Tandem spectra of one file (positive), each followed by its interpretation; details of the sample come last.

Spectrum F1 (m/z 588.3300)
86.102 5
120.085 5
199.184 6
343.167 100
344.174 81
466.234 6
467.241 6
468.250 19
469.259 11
Tentative formulas, best first: C29H51NO9P+ (score 0.25, explains 74%); C31H46N3O8+ (score 0.10, explains 71%). Elutes at 270 s.

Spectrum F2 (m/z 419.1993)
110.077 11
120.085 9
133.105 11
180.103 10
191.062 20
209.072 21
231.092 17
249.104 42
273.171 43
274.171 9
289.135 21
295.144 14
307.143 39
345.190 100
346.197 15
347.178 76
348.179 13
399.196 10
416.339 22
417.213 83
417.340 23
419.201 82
No annotation. Elutes at 270 s.

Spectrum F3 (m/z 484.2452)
110.075 5
126.096 4
131.074 6
152.074 5
156.081 10 C11H10N+
180.107 4
271.146 10 C16H19N2O2+
299.142 8 C17H19N2O3+ loss of C9H15NO3
330.160 5
331.168 26 C18H23N2O4+ loss of C8H11NO2
332.171 5
358.155 19 C19H22N2O5+•
359.162 100 C19H23N2O5+ loss of C7H11NO
360.165 21
482.234 3
482.320 7
Ion formula C26H34N3O6+; adduct and structure open. Likely class: Tetrapyrroles and derivatives. A better scan would help confirm this. Elutes at 278 s.

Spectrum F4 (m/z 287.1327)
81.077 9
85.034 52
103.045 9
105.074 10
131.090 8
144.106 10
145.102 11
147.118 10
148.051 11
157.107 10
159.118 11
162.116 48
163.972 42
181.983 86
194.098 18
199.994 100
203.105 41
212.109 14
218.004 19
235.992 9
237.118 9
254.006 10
No annotation. Elutes at 279 s.

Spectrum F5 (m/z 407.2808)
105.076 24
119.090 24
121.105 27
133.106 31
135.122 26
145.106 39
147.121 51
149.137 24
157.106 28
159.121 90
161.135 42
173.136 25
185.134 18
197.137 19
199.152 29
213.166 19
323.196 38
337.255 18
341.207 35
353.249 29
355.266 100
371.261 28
Ion formula C24H39O5+; adduct and structure open. A better scan would help confirm this. Some main peaks are unassigned, so the spectrum may be mixed. Elutes at 318 s.

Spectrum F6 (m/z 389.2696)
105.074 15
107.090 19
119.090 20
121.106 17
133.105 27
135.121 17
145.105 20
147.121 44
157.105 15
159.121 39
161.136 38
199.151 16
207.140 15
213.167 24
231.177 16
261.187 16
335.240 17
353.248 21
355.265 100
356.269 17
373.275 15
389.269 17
Ion formula C24H37O4+; adduct and structure open. A better scan would help confirm this. Some main peaks are unassigned, so the spectrum may be mixed. Elutes at 322 s.

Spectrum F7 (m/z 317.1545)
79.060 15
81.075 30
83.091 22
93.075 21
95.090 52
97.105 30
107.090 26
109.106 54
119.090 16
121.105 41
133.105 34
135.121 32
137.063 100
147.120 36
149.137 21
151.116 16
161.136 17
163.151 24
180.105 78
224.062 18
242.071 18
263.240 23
Unassigned. Elutes at 336 s.

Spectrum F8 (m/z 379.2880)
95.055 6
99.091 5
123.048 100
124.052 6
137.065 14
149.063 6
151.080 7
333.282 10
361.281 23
Likely formula C23H38O4 ([M+H]+, ion C23H39O4+). Some main peaks are unassigned, so the spectrum may be mixed. Elutes at 432 s.

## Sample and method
Species: Mus musculus
Acquired on: impact
Time: day 90 post-infection
Method: LC-MS C18 positive ESI, maXis Impact
Infection phase: post
Extract: 50% methanol
Material: feces
Latitude and longitude as deposited: 32.84 N, 117.26 W
Health: Chagas disease (infected)
Treatment: Trypanosoma cruzi infection (CL+Luc)
